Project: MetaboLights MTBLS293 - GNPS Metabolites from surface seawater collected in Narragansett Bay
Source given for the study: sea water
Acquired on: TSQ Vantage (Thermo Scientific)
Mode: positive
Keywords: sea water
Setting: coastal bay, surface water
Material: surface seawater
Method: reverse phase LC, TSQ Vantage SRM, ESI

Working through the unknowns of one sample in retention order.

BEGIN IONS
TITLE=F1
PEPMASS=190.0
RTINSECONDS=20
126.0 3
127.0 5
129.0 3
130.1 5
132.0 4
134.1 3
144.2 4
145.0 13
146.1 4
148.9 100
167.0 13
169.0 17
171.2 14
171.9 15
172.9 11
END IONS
Likely inorganic or metal-containing ion.

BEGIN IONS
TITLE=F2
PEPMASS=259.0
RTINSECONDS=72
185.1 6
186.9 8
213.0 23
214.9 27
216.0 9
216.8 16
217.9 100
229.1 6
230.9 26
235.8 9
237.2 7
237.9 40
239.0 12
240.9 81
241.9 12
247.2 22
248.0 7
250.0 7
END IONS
Likely inorganic or metal-containing ion.

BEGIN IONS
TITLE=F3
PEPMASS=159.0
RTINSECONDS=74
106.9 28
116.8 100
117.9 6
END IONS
Likely inorganic or metal-containing ion.

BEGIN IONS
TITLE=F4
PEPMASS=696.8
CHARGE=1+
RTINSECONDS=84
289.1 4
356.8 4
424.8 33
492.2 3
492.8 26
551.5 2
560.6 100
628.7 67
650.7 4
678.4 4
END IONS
Likely inorganic or metal-containing ion.

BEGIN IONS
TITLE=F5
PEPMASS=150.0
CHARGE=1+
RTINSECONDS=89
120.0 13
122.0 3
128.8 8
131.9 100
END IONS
Likely inorganic or metal-containing ion.

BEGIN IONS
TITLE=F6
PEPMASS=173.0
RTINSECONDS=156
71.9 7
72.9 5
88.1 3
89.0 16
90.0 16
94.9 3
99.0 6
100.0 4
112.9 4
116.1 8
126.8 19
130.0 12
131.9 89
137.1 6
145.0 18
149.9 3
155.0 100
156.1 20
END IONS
Likely inorganic or metal-containing ion.

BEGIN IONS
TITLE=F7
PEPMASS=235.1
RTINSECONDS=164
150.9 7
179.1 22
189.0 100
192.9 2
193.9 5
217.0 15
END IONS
Likely inorganic or metal-containing ion.

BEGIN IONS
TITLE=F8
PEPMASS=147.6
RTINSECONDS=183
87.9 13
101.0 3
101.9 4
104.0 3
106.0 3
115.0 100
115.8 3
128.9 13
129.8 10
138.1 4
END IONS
Likely inorganic or metal-containing ion.

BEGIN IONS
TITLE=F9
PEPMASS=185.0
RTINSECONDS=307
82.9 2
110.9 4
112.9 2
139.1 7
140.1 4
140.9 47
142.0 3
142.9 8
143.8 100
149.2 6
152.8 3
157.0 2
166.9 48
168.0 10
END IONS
Likely inorganic or metal-containing ion.

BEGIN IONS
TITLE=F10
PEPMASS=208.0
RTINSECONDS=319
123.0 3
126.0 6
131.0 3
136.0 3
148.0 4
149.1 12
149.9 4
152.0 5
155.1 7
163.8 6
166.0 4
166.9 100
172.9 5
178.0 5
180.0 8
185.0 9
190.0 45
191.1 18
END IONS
Likely inorganic or metal-containing ion.

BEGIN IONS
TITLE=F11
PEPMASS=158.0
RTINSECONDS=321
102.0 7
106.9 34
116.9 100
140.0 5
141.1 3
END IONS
Likely inorganic or metal-containing ion.

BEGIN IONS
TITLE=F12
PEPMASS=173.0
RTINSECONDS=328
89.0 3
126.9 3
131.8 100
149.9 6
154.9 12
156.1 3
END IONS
Likely inorganic or metal-containing ion.

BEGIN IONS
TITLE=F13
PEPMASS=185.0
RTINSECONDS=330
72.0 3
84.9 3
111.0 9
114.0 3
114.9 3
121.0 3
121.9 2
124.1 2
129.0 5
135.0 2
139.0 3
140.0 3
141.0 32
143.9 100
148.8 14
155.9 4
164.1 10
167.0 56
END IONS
Likely inorganic or metal-containing ion.

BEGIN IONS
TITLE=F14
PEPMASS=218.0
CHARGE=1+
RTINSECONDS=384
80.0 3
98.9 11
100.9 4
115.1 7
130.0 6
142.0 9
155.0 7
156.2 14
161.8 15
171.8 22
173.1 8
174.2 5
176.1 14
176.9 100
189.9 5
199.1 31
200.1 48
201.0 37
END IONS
Likely inorganic or metal-containing ion.

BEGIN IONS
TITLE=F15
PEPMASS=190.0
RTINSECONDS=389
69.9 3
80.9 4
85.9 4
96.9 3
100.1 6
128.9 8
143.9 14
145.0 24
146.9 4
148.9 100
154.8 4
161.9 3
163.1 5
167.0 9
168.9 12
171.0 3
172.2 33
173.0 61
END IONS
Likely inorganic or metal-containing ion.

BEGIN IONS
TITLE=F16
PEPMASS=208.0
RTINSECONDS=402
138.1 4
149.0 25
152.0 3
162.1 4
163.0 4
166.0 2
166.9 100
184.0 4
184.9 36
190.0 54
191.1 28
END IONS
Likely inorganic or metal-containing ion.

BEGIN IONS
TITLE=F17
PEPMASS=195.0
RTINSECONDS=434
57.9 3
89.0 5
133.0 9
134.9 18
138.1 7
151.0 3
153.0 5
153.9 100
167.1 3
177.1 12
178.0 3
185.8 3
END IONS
Likely inorganic or metal-containing ion.

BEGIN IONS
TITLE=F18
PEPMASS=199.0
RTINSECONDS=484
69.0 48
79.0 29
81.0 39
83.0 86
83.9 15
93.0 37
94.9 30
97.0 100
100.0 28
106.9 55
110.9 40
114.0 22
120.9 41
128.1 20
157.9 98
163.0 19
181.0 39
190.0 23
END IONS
Likely inorganic or metal-containing ion.

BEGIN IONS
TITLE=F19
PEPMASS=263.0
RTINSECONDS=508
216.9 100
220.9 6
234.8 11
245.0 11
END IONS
Likely inorganic or metal-containing ion.

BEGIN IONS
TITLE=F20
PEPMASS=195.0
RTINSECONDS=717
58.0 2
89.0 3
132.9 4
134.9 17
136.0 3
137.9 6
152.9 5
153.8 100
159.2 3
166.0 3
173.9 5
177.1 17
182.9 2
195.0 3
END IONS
Likely inorganic or metal-containing ion.

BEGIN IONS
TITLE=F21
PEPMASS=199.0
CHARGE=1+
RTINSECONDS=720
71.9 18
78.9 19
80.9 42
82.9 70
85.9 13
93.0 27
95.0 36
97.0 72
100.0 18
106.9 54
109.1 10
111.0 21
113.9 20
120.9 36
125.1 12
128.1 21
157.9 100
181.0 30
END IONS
Likely inorganic or metal-containing ion.

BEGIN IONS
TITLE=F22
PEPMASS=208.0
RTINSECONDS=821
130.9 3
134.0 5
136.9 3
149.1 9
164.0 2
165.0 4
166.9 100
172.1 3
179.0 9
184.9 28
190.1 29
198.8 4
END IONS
Likely inorganic or metal-containing ion.

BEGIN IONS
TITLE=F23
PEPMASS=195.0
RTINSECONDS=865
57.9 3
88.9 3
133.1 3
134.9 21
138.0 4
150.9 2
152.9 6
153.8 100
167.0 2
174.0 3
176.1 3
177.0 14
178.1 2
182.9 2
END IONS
Likely inorganic or metal-containing ion.

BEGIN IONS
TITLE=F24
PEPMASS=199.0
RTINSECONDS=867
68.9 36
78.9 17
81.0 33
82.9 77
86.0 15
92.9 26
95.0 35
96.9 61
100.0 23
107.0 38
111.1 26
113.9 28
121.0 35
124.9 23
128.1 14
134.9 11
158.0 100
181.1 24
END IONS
Likely inorganic or metal-containing ion.

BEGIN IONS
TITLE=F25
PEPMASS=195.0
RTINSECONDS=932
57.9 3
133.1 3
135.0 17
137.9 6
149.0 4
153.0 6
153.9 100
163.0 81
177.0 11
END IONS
Likely inorganic or metal-containing ion.
